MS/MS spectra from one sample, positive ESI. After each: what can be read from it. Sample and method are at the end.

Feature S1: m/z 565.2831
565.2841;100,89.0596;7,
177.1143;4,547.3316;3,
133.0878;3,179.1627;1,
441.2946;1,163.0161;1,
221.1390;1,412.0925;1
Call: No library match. Formula: undetermined. By mass alone: 89.0596 C4H9O2+. Retention time: 58 s.

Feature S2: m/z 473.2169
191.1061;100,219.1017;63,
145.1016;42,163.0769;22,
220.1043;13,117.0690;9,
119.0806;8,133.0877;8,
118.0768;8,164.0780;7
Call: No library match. Formula: undetermined. By mass alone: 145.1016 C11H13+. Retention time: 166 s.

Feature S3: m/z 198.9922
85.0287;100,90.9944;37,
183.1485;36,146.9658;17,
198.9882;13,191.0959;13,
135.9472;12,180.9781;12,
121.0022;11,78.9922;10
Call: Tentative composition C6H9Cl2O3+. This scan alone may not settle the call. Confidence 0.71. Retention time: 88 s.
Assigned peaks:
  85.0287 = C4H5O2+ (loss of C2H4Cl2O)
  90.9944 = C3H4ClO+ (loss of C3H5ClO2)

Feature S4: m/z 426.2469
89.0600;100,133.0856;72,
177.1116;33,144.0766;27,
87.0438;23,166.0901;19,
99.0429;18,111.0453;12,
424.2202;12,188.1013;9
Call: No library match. Formula: undetermined. By mass alone: 144.0766 C5H10N3O2+, 89.0600 C4H9O2+, 87.0438 C4H7O2+. Retention time: 147 s.

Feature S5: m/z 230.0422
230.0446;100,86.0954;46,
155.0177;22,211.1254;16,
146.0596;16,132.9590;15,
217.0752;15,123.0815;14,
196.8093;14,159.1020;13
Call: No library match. Formula: undetermined. Retention time: 42 s.

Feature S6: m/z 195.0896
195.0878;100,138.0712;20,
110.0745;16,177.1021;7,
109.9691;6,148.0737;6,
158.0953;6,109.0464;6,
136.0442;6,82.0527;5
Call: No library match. Formula: undetermined. Retention time: 38 s.

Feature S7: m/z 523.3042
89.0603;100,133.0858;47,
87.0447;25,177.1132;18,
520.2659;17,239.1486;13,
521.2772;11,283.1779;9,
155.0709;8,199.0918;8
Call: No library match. Formula: undetermined. By mass alone: 155.0709 C8H11O3+, 133.0858 C6H13O3+, 89.0603 C4H9O2+, 87.0447 C4H7O2+. Retention time: 149 s.

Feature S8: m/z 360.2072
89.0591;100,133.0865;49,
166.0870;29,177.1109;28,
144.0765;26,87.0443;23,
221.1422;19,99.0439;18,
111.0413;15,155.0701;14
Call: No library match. Formula: undetermined. By mass alone: 155.0701 C8H11O3+, 144.0765 C5H10N3O2+, 133.0865 C6H13O3+, 99.0439 C5H7O2+, 89.0591 C4H9O2+, 87.0443 C4H7O2+. Retention time: 139 s.

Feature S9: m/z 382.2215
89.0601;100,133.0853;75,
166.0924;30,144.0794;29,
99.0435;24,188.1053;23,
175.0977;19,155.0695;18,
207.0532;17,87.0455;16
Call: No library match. Formula: undetermined. By mass alone: 89.0601 C4H9O2+. Retention time: 142 s.

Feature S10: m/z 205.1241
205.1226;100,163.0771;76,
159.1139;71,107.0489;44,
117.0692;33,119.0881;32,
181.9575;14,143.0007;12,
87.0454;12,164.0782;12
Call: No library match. Formula: undetermined. Precursor loses C3H6 to 163.0771. Retention time: 161 s.

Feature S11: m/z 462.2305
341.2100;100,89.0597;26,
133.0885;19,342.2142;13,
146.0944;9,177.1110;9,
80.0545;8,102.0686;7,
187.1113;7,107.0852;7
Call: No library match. Formula: undetermined. By mass alone: 107.0852 C8H11+, 89.0597 C4H9O2+. Retention time: 160 s.

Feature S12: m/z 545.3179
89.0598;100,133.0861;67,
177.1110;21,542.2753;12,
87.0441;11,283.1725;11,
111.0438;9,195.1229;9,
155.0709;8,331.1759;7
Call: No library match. Formula candidates: C25H45N4O9+ (score 0.09, explains 85%). By mass alone: 155.0709 C8H11O3+, 133.0861 C6H13O3+, 111.0438 C6H7O2+, 89.0598 C4H9O2+, 87.0441 C4H7O2+. Retention time: 150 s.

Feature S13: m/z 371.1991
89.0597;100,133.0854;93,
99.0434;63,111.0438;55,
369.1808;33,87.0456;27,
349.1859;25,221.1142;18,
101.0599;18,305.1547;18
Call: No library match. Formula: undetermined. By mass alone: 101.0599 C5H9O2+, 89.0597 C4H9O2+. Retention time: 140 s.

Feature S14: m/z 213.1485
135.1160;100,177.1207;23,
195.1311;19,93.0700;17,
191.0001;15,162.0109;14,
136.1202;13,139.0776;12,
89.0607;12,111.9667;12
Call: Tentative composition C12H21O3+. Retention time: 67 s.

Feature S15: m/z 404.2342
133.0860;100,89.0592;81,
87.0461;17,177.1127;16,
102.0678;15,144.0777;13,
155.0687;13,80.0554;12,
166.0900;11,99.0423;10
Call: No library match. Formula: undetermined. By mass alone: 133.0860 C6H13O3+, 89.0592 C4H9O2+. Retention time: 147 s.

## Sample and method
Organism or sample type: Homo sapiens
MS platform: maXis
Material: feces (swab extract)
Extract: 90% ethanol
Data set: AMG 500 09202016
